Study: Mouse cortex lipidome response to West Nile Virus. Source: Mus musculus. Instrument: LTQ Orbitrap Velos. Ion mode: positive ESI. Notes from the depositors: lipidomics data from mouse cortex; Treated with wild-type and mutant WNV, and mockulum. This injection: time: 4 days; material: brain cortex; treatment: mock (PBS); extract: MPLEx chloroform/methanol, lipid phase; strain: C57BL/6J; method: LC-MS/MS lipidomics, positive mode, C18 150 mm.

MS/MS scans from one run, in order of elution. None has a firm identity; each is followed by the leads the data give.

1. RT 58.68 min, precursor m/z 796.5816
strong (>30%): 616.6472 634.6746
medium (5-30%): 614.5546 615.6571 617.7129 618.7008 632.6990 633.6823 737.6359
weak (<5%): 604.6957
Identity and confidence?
The ion is C45H83NO8P+. A better scan would help confirm this. Much of the strong signal is not assigned to this ion.

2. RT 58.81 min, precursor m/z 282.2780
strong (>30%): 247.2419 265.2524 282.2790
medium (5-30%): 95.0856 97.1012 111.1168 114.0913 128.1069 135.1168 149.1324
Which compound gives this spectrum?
Losses from the precursor: NH3 to 265.2524, H2O + NH3 to 247.2419. Tentatively the lipid FA 18:1 amide (C18H35NO, [M+H]+). Confidence 0.50.

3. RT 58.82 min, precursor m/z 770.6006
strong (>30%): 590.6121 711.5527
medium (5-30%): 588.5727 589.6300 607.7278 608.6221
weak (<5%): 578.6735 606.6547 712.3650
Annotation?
Tentatively the lipid PC O-34:0 (C42H86NO7P, [M+Na]+). Confidence 0.50.

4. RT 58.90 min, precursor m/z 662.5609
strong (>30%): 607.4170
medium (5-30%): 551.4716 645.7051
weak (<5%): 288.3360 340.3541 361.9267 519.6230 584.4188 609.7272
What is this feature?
Best ion formula, uncertain: C41H74NO5+. What was isolated is the M+2 isotope of that ion.

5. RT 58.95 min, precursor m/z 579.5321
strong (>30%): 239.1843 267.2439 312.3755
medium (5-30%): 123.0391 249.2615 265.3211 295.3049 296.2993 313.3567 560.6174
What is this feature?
The ion is C37H71O4+. A better scan would help confirm this.

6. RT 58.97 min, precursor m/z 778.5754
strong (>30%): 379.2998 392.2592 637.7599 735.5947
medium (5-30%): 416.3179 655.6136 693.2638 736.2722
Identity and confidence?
Best ion formula, uncertain: C45H81NO7P+. A better scan would help confirm this.

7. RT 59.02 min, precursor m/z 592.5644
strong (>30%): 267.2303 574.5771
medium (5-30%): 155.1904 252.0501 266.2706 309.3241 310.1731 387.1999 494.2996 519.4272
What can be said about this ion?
The ion is C38H74NO3+. A better scan would help confirm this. Much of the strong signal is not assigned to this ion.

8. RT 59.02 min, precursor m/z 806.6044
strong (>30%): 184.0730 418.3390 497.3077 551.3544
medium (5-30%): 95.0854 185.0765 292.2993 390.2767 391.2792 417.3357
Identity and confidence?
Best ion formula, uncertain: C47H85NO7P+. A better scan would help confirm this.

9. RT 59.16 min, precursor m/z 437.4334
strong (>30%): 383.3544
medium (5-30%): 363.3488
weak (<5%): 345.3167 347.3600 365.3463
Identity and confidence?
Best ion formula, uncertain: C29H57O2+. This ion alone may not settle the call. Much of the strong signal is not assigned to this ion.

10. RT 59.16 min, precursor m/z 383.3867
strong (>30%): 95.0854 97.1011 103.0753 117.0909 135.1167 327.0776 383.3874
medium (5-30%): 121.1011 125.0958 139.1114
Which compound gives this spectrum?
Ion C25H51O2+, likely [M+H]+ of C25H50O2; structure open. Class: Fatty Acyls. Confidence 0.87.
Structure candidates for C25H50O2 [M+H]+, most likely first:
- Methyl tetracosanoate, CCCCCCCCCCCCCCCCCCCCCCCC(=O)OC (0.38)
- other (0.62)

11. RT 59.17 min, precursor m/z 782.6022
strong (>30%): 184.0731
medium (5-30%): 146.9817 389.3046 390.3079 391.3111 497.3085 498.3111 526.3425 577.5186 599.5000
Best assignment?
Best ion formula, uncertain: C45H85NO7P+. A better scan would help confirm this. Confidence 0.71.

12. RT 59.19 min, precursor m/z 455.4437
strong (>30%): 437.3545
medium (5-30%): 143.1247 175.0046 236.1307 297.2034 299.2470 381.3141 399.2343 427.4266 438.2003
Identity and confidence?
Best ion formula, uncertain: C29H59O3+. A better scan would help confirm this.

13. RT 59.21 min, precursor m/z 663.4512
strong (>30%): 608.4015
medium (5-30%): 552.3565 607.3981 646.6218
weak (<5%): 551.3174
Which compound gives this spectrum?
The ion is C42H64O4P+. A better scan would help confirm this.

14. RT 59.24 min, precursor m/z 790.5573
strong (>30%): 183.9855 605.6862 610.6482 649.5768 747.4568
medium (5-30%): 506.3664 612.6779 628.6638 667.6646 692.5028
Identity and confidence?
Best ion formula, uncertain: C42H81NO10P+. Much of the strong signal is not assigned to this ion.

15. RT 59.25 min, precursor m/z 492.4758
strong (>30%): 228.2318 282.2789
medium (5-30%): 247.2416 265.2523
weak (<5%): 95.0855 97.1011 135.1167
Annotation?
Ion C32H62NO2+, likely [M+H]+ of C32H61NO2; structure open. Confidence 0.80.
Structure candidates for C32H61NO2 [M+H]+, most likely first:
- CCCCCCCCC=CCCCCCCCC(=O)NC(=O)CCCCCCCCCCCCC (in silico) (0.20)
- other (0.80)

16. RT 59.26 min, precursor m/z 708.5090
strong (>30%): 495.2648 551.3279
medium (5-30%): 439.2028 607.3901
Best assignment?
Candidate ion formulas, none certain: C44H71NO4P+ (score 0.14, explains 100%). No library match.

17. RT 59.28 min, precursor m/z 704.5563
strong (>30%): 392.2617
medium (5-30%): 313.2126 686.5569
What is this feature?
The ion is C39H79NO7P+. A better scan would help confirm this.

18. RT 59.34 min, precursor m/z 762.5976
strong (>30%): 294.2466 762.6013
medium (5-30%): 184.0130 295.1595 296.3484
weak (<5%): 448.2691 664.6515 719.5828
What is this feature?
Best ion formula, uncertain: C42H85NO8P+. Confidence 0.71.

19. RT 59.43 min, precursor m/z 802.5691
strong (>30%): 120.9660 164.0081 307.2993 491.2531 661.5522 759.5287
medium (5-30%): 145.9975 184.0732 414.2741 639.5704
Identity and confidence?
Losses from the precursor: C2H8NO4P to 661.5522. Best ion formula, uncertain: C45H82NNaO7P+. Class: Glycerophospholipids. Confidence 0.88.

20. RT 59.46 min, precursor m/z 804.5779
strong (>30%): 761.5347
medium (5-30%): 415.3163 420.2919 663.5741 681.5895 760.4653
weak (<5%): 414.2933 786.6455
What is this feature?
Tentatively the lipid PE O-40:5 (C45H82NO7P, [M+Na]+). What was isolated is the M+2 isotope of that ion. Confidence 0.51.

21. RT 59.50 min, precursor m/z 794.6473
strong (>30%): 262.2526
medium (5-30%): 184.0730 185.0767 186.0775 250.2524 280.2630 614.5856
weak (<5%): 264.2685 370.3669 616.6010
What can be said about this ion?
Losses from the precursor: C6H12O6 to 614.5856. Fragments: 262.2526 C18H32N+, 250.2524 C17H32N+. Tentatively the lipid HexCer 41:3;O2 (C47H87NO8, [M+H]+). Confidence 0.50.

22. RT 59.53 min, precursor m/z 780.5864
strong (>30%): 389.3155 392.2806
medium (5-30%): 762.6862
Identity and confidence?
Best ion formula, uncertain: C45H83NO7P+.

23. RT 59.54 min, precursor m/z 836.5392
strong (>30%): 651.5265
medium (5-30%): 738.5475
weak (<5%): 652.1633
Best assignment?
Best ion formula, uncertain: C46H79NO10P+. Confidence 0.75.

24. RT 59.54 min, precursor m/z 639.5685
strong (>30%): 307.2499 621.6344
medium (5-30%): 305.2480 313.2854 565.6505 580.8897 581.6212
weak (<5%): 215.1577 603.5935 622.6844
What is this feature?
Best ion formula, uncertain: C43H75O3+. A better scan would help confirm this. Much of the strong signal is not assigned to this ion.

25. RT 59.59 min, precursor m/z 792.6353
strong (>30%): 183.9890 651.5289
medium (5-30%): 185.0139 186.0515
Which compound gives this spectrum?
Best ion formula, uncertain: C44H89NO8P+. What was isolated is the M+2 isotope of that ion.

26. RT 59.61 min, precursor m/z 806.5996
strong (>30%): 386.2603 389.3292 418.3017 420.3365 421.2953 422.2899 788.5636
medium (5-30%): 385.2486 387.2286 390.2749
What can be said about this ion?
Best ion formula, uncertain: C47H85NO7P+. A better scan would help confirm this.

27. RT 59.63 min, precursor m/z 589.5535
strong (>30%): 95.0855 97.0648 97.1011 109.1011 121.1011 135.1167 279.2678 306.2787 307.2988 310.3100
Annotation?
Assigned ions: 279.2678 C19H35O+, 121.1011 C9H13+, 109.1011 C8H13+, 95.0855 C7H11+. Best ion formula, uncertain: C39H73O3+. Confidence 0.59.

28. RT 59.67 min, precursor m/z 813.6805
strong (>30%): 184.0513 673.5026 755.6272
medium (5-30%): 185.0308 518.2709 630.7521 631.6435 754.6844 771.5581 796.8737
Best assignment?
Lipid SM 42:2;O2 (C47H93N2O6P, [M+H]+); chains and positions are not fixed. A better scan would help confirm this. Confidence 0.91.

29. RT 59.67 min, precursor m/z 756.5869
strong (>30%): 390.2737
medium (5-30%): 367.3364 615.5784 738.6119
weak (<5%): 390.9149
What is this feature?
The ion is C43H83NO7P+. A better scan would help confirm this.

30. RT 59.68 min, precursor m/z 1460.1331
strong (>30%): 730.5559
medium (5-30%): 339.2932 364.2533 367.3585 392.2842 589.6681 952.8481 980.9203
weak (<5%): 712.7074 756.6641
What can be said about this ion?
Best ion formula, uncertain: C82H161N2O14P2+. This ion alone may not settle the call. Much of the strong signal is not assigned to this ion.

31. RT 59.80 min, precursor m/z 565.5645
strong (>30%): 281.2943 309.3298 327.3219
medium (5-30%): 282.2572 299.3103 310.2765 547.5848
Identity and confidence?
Best ion formula, uncertain: C36H73N2O2+. Much of the strong signal is not assigned to this ion.

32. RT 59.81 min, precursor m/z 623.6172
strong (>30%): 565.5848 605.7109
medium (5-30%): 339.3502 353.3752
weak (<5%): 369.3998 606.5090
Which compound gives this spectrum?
Likely inorganic or metal-containing ion. A better scan would help confirm this. Confidence 0.78.

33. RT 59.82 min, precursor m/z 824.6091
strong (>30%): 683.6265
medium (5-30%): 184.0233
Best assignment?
Best ion formula, uncertain: C47H87NO8P+. Class: Glycerophospholipids. A better scan would help confirm this. Confidence 0.75.

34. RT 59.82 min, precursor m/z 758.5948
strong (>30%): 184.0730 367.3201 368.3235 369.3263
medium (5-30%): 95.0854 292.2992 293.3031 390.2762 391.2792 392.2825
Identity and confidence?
By mass alone: 95.0854 C7H11+. No confident formula. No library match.
